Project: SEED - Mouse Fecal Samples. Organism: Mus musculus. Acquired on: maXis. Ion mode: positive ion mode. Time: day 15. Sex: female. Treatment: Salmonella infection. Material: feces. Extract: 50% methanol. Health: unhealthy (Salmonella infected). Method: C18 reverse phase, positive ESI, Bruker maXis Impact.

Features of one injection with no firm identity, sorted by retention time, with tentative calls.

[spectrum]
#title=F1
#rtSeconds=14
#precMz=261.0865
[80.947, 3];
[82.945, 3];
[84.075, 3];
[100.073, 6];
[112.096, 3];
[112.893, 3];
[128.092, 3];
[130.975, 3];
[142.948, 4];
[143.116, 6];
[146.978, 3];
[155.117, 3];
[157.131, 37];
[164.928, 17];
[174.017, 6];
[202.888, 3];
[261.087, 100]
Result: Ion formula C8H18N2NaO4S+; adduct and structure open. Another ion of the same compound would help confirm this.

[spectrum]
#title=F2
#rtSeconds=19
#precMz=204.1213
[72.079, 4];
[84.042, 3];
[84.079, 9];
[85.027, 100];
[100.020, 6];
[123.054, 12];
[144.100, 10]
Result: Ion formula C9H18NO4+; adduct and structure open. This scan alone may not settle the call. Much of the strong signal is not assigned to this ion.

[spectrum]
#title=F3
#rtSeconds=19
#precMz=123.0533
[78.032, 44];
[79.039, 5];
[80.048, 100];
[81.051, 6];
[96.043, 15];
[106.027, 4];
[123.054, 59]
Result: Losses from the precursor: HCN to 96.043, HNCO to 80.048, CH3NO to 78.032. Low-mass fragments fit 80.048 C5H6N+, 79.039 C2H7O3+.

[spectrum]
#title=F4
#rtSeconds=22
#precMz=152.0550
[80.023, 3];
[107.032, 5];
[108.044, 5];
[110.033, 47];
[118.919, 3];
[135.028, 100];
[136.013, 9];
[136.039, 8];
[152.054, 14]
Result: Losses from the precursor: NH3 to 135.028. Low-mass fragments fit 110.033 C4H4N3O+.

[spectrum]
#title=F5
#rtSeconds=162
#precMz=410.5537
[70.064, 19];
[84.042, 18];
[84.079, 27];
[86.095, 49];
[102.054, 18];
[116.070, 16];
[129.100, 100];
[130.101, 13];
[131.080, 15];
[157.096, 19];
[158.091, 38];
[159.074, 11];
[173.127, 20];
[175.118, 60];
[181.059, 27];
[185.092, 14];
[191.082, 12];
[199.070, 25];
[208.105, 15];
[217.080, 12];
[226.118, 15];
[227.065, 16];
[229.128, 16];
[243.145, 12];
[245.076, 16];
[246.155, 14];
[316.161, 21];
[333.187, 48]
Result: Low-mass fragments fit 158.091 C6H12N3O2+, 131.080 C5H11N2O2+, 116.070 C5H10NO2+, 102.054 C4H8NO2+, 86.095 C5H12N+, 84.079 C5H10N+, 70.064 C4H8N+. Often a marker: 86.095 (leucine or isoleucine immonium), 84.079 (lysine or pipecolate immonium), 70.064 (proline immonium); isomers are possible.

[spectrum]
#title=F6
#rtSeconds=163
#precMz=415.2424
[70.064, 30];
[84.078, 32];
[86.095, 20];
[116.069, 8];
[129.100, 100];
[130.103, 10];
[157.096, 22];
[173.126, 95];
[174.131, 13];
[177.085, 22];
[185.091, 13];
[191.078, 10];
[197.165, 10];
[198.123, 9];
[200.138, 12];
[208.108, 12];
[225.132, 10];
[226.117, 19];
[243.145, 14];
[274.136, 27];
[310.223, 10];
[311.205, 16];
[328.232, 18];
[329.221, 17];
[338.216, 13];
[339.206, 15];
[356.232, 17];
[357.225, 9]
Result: Low-mass fragments fit 116.069 C5H10NO2+, 70.064 C4H8N+. Often a marker: 70.064 (proline immonium); isomers are possible.

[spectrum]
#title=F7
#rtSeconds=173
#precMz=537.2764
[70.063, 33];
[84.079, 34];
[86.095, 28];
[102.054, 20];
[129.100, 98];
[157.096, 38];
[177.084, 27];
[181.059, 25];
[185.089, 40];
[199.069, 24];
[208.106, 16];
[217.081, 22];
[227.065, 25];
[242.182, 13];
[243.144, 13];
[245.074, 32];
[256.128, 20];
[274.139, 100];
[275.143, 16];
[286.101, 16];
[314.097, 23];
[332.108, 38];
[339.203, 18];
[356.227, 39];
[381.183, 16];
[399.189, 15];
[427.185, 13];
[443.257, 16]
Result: Low-mass fragments fit 102.054 C4H8NO2+, 86.095 C5H12N+, 84.079 C5H10N+. Often a marker: 86.095 (leucine or isoleucine immonium), 84.079 (lysine or pipecolate immonium); isomers are possible.

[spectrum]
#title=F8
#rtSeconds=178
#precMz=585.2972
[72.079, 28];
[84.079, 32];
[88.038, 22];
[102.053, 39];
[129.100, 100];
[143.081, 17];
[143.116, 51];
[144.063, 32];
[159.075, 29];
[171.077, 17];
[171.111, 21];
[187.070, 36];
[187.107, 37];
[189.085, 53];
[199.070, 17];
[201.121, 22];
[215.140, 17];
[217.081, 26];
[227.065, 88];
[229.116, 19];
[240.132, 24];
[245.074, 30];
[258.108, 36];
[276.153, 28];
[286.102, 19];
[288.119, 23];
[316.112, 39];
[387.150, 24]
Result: Low-mass fragments fit 159.075 C6H11N2O3+, 102.053 C4H8NO2+, 88.038 C3H6NO2+, 72.079 C4H10N+.

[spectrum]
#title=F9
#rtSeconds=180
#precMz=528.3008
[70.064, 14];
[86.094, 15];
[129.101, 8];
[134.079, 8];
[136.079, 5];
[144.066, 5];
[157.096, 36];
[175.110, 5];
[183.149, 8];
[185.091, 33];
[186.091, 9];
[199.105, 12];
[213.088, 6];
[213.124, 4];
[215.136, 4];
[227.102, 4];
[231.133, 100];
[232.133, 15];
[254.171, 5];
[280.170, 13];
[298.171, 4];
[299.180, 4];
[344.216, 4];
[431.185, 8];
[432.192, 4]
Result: Low-mass fragments fit 134.079 C5H12NO3+, 70.064 C4H8N+.

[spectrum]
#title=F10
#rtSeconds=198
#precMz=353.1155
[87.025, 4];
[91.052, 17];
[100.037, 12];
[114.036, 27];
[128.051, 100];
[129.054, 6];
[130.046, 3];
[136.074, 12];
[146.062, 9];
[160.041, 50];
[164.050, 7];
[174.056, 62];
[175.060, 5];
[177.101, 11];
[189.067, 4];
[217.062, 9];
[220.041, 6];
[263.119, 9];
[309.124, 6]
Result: [M+H]+ of C16H20N2O5S; best candidate, uncertain: Benzylpenicilloic acid, CC1(C)SC(C(NC(=O)Cc2ccccc2)C(=O)O)NC1C(=O)O. Class: Carboxylic acids and derivatives. Estimated probability 0.69.
Peaks: m/z 309.124 C15H21N2O3S+ (CO2 lost); m/z 263.119 C14H19N2OS+ (C2H2O4 lost); m/z 220.041 C11H10NO2S+ (C5H11NO3 lost); m/z 217.062 C8H13N2O3S+ (C8H8O2 lost); m/z 177.101 C10H13N2O+ (C6H8O4S lost); m/z 174.056 C7H12NO2S+ (C9H9NO3 lost); m/z 160.041 C6H10NO2S+ (C10H11NO3 lost); m/z 146.062 C6H12NOS+; m/z 136.074 C8H10NO+; m/z 128.051 C6H10NS+; m/z 114.036 C5H8NS+; m/z 87.025 C4H7S+
Structure candidates for C16H20N2O5S [M+H]+, most likely first: Benzylpenicilloic acid, CC1(C)SC(C(NC(=O)Cc2ccccc2)C(=O)O)NC1C(=O)O 0.69; CC1(C)C(C(=O)O)N2C(=O)C(NC(=O)Cc3ccccc3)C2[SH]1O 0.07; not listed 0.24

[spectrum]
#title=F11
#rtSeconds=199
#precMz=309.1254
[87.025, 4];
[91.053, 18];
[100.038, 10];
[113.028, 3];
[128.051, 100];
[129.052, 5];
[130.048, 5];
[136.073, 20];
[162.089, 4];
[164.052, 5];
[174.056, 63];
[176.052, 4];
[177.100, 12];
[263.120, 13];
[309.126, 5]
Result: Likely benzylpenilloic acid, CC1(C)SC(CNC(=O)Cc2ccccc2)NC1C(=O)O (C15H20N2O3S, [M+H]+). Class: Carboxylic acids and derivatives. Estimated probability 0.78.
Peaks: m/z 309.126 C15H21N2O3S+ (precursor); m/z 263.120 C14H19N2OS+ (CH2O2 lost); m/z 177.100 C10H13N2O+ (C5H8O2S lost); m/z 176.052 C10H10NS+ (C5H11NO3 lost); m/z 174.056 C7H12NO2S+ (piece *CC1NC(C(=O)O)C(C)(C)S1); m/z 164.052 C9H10NS+ (C6H11NO3 lost); m/z 130.048 C5H8NO3+ (C10H13NS lost); m/z 128.051 C6H10NS+ (C9H11NO3 lost); m/z 100.038 C4H6NO2+; m/z 91.053 C7H7+ benzyl/tropylium
Structure candidates for C15H20N2O3S [M+H]+, most likely first: benzylpenilloic acid, CC1(C)SC(CNC(=O)Cc2ccccc2)NC1C(=O)O 0.78; not listed 0.22

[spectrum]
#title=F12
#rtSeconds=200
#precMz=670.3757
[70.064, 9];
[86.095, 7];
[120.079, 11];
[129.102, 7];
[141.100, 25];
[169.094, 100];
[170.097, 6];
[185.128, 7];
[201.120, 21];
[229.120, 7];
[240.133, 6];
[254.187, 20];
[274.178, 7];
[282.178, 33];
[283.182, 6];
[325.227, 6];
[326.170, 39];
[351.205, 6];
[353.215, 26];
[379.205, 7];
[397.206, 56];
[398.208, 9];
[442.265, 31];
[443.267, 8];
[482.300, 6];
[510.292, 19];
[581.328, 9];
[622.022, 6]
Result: Low-mass fragments fit 120.079 C8H10N+, 86.095 C5H12N+, 70.064 C4H8N+.

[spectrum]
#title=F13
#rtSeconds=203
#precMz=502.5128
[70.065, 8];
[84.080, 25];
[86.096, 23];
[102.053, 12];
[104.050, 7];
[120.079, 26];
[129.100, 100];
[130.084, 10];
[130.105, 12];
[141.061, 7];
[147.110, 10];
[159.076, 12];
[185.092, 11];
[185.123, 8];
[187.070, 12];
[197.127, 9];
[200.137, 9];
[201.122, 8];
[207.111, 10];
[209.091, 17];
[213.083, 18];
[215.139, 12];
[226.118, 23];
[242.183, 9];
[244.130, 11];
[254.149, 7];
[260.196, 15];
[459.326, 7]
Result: Low-mass fragments fit 120.079 C8H10N+, 102.053 C4H8NO2+, 86.096 C5H12N+, 84.080 C5H10N+, 70.065 C4H8N+. Often a marker: 120.079 (phenylalanine immonium), 86.096 (leucine or isoleucine immonium), 84.080 (lysine or pipecolate immonium); isomers are possible.

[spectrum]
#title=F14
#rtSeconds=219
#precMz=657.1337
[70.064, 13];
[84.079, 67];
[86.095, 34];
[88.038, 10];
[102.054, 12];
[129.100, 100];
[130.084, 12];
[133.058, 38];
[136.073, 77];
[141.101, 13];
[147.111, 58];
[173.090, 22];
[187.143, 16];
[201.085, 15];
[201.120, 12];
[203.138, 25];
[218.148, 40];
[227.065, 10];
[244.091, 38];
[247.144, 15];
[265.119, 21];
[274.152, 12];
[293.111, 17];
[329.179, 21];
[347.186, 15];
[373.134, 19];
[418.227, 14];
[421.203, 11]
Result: Low-mass fragments fit 147.111 C6H15N2O2+, 102.054 C4H8NO2+, 88.038 C3H6NO2+, 84.079 C5H10N+, 70.064 C4H8N+. Often a marker: 84.079 (lysine or pipecolate immonium); isomers are possible.

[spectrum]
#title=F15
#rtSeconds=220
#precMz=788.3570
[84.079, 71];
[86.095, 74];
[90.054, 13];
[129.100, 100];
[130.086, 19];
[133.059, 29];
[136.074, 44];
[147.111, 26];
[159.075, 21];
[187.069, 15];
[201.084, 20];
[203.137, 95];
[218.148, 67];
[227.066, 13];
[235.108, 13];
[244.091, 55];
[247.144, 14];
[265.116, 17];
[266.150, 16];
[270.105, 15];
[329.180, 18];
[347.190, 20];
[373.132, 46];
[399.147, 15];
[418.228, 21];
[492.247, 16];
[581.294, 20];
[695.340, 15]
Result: Low-mass fragments fit 159.075 C6H11N2O3+, 147.111 C6H15N2O2+, 130.086 C6H12NO2+, 90.054 C3H8NO2+, 86.095 C5H12N+. Often a marker: 86.095 (leucine or isoleucine immonium); isomers are possible.
